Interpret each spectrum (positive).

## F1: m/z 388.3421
89.0597 100
133.0859 59
80.9480 29
371.2285 25
95.0854 21 C7H11+
81.0701 17 C6H9+
177.1120 10
293.2469 10 C19H33O2+ (C3H13NO2 lost)
67.0547 8 C5H7+
71.0859 7 C5H11+
135.1166 6 C10H15+
69.0701 6 C5H9+
93.0699 5 C7H9+
164.9673 5
Interpretation: Ion C22H46NO4+, likely [M+NH4]+ of C22H42O4; structure open. Confidence 0.78. Retention 4.7 min.

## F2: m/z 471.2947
107.0854 100 C8H11+
95.0855 97 C7H11+
147.1169 94 C11H15+
121.1011 82 C9H13+
217.1951 73 C16H25+
163.1481 73 C12H19+
151.1481 61 C11H19+
291.2309 59 C19H31O2+ (C6H12O6 lost)
221.1537 58 C14H21O2+
109.1012 56 C8H13+
133.1012 56 C10H13+
97.1012 53 C7H13+
69.0701 44 C5H9+
137.1325 44 C10H17+
Interpretation: Ion C25H43O8+, likely [M+H]+ of C25H42O8; structure open. Confidence 0.82. Retention 4.8 min.

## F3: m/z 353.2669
353.2665 100 C21H37O4+ (precursor)
81.0700 41 C6H9+
95.0855 36 C7H11+
261.2204 28 C18H29O+ (C3H8O3 lost)
67.0546 20 C5H7+
109.1009 18 C8H13+
93.0696 17 C7H9+
121.1009 17 C9H13+
107.0856 16 C8H11+
243.2112 15 C18H27+ (C3H10O4 lost)
135.1169 15 C10H15+
149.1327 12 C11H17+
320.2311 11
80.9479 11
Interpretation: A weak lead: MG 18:3, C21H36O4, [M+H]+. Confidence 0.57. Retention 4.8 min.

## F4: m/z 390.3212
149.0233 100
71.0494 65 C4H7O+
241.1789 61
173.1172 49 C9H17O3+
71.0858 39 C5H11+
177.1275 36 C12H17O+
187.1328 36 C10H19O3+
81.0700 35 C6H9+
159.1168 34 C12H15+
99.0804 27 C6H11O+
277.2159 26 C18H29O2+ (C3H15NO3 lost)
109.1012 26 C8H13+
67.0545 25 C5H7+
135.1168 23 C10H15+
Interpretation: Ion C21H44NO5+, likely [M+NH4]+ of C21H40O5; structure open. A better scan would help confirm this. Confidence 0.86. Retention 4.6 min.

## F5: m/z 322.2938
89.0597 100
151.0965 84 C6H15O4+ (C11H25N lost)
80.9479 33
71.0858 32 C5H11+
291.1946 31
57.0703 29 C4H9+
81.0700 21 C6H9+
95.0854 21 C7H11+
193.1222 20
107.0852 20 C8H11+
133.0857 19
273.1844 19
245.1903 15
93.0697 13 C7H9+
Interpretation: Ion C17H40NO4+, likely [M+NH4]+ of C17H36O4; structure open. Class: Organooxygen compounds. A better scan would help confirm this. Confidence 0.90. Retention 4.7 min.
Chance of each structure for C17H36O4 [M+NH4]+: 2-[2-(2-undecoxyethoxy)ethoxy]ethanol, CCCCCCCCCCCOCCOCCOCCO, p=42%; other, p=58%

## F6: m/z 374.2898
83.0856 100 C6H11+
137.0959 67 C9H13O+
125.0959 53 C8H13O+
95.0854 52 C7H11+
81.0700 52 C6H9+
109.1010 51 C8H13+
97.1014 36 C7H13+
293.2099 36 C18H29O3+ (C2H11NO2 lost)
55.0547 36 C4H7+
67.0546 35 C5H7+
115.1116 35 C7H15O+
121.1013 35 C9H13+
173.1170 31 C9H17O3+
199.1328 30 C11H19O3+ (C9H21NO2 lost)
Interpretation: Ion C20H40NO5+, likely [M+NH4]+ of C20H36O5; structure open. Confidence 0.80. Retention 4.8 min.

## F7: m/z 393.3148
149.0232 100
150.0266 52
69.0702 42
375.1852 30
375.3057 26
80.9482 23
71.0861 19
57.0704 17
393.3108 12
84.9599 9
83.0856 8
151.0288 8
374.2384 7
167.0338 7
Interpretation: Ion formula C28H41O+; adduct and structure open. A better scan would help confirm this. Some main peaks are unassigned, so the spectrum may be mixed. Retention 4.8 min.

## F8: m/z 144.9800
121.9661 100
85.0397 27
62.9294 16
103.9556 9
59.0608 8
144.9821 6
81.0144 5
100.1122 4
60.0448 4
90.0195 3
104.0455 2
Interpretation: No formula scored well. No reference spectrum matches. Retention 4.8 min.

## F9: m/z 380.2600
277.2155 100 C18H29O2+ (C7H5N lost)
113.0958 33 C7H13O+
309.2417 32
313.1929 32 C24H25+ (CH9NO2 lost)
80.9479 32
345.2176 31
107.0854 31 C8H11+
109.1012 28 C8H13+
95.0855 28 C7H11+
81.0699 28 C6H9+
85.1012 26 C6H13+
295.2269 26
67.0545 25 C5H7+
121.1012 25 C9H13+
Interpretation: Ion formula probably C25H34NO2+. A better scan would help confirm this. Confidence 0.77. Retention 4.7 min.

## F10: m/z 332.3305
332.3307 100 C23H42N+ (precursor)
91.0542 55 C7H7+
240.2684 24 C16H34N+ (C7H8 lost)
58.0656 19 C3H8N+
93.0698 3 C7H9+
79.0543 3 C6H7+
241.2723 2
67.0545 2
81.0701 2
92.0575 2
95.0854 1
105.0702 1
121.1009 1
149.0595 1
Interpretation: Likely Benzyl-dimethyl-tetradecylammonium, CCCCCCCCCCCCCC[N+](C)(C)Cc1ccccc1 or a close isomer (C23H42N, [M]+). Class: Benzene and substituted derivatives. Confidence 0.85. Retention 4.7 min.
Chance of each structure for C23H42N [M]+: Benzyl-dimethyl-tetradecylammonium, CCCCCCCCCCCCCC[N+](C)(C)Cc1ccccc1, p=85%; other, p=15%

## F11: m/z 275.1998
275.2001 100 C18H27O2+ (precursor)
80.9479 16
71.0859 13 C5H11+
147.1167 7 C11H15+ (C7H12O2 lost)
121.0649 6 C8H9O+ (C10H18O lost)
177.1273 6 C12H17O+ (C6H10O lost)
88.0755 5
105.0699 5 C8H9+ (C10H18O2 lost)
257.1882 5 C18H25O+ (H2O lost)
163.1118 4 C11H15O+ (C7H12O lost)
69.0702 4 C5H9+
81.0703 4 C6H9+ (C12H18O2 lost)
91.0547 4 C7H7+ (C11H20O2 lost)
145.1012 4 C11H13+ (C7H14O2 lost)
Interpretation: Ion formula C18H27O2+; adduct and structure open. Confidence 0.98. Retention 4.8 min.

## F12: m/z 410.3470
89.0597 100
133.0859 49
239.1488 34 C10H23O6+ (C11H25N lost)
57.0704 26 C4H9+
393.3209 18 C21H45O6+ (NH3 lost)
85.1012 17 C6H13+
71.0858 17 C5H11+
69.0702 14 C5H9+
83.0854 9 C6H11+
177.1118 8
80.9478 6
151.0963 5 C6H15O4+
145.1012 5 C11H13+
81.0702 3
Interpretation: Tentatively 2-[2-[2-[2-(2-undecoxyethoxy)ethoxy]ethoxy]ethoxy]ethanol, CCCCCCCCCCCOCCOCCOCCOCCOCCO or a related isomer (C21H44O6, [M+NH4]+). Class: Organooxygen compounds. Confidence 0.56. Retention 4.7 min.
Chance of each structure for C21H44O6 [M+NH4]+: 2-[2-[2-[2-(2-undecoxyethoxy)ethoxy]ethoxy]ethoxy]ethanol, CCCCCCCCCCCOCCOCCOCCOCCOCCO, p=56%; CC(C)CCCCCCCCOCCOCCOCCOCCOCCO, p=6%; CCCCCCCC(C)CCOCCOCCOCCOCCOCCO, p=5%; CCC(C)CCCCCCCOCCOCCOCCOCCOCCO, p=5%; other, p=28%

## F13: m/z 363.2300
80.9480 100
277.2157 81 C18H29O2+ (C2H7KO lost)
57.0704 78 C4H9+
95.0856 71 C7H11+
81.0700 63 C6H9+
149.0233 61
67.0545 60 C5H7+
93.0700 55 C7H9+
121.1013 33 C9H13+
107.0854 29 C8H11+
69.0703 28 C5H9+
109.1013 26 C8H13+
313.1900 26
71.0858 23 C5H11+
Interpretation: Ion formula probably C20H36KO3+. This ion alone may not settle the call. Confidence 0.57. Retention 4.7 min.

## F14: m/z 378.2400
193.1221 100 C12H17O2+ (C13H15N lost)
85.0649 73 C5H9O+
57.0703 57 C4H9+
329.1881 45 C24H25O+ (CH7NO lost)
225.1480 33
175.1121 30 C12H15O+
95.0856 29 C7H11+
81.0700 29 C6H9+
275.2005 27 C18H27O2+ (C7H5N lost)
293.2109 25
83.0856 23 C6H11+
80.9480 22
173.1328 22 C13H17+
81.0337 21 C5H5O+
Interpretation: Ion formula probably C25H32NO2+. A better scan would help confirm this. Confidence 0.85. Retention 4.7 min.

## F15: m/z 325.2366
111.0804 100 C7H11O+
137.0961 37 C9H13O+ (C10H20O3 lost)
55.0183 37 C3H3O+
95.0855 25 C7H11+
307.2261 25 C19H31O3+ (H2O lost)
151.1117 24 C10H15O+ (C9H18O3 lost)
83.0856 22 C6H11+
121.1011 19 C9H13+
325.2368 16 C19H33O4+ (precursor)
275.1998 16 C18H27O2+ (CH6O2 lost)
109.1012 15 C8H13+
55.0547 14 C4H7+
93.0698 14 C7H9+
119.0854 14 C9H11+
Interpretation: A weak lead: FA 18:3;O2 methyl ester, C19H32O4, [M+H]+. Confidence 0.53. Retention 4.6 min.

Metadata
Source given for the study: environmental samples
Acquired on: Q Exactive
Preparation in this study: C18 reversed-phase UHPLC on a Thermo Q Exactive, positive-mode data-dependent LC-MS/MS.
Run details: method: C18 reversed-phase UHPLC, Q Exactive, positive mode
Dataset: EMP 500 Metabolomics
Repository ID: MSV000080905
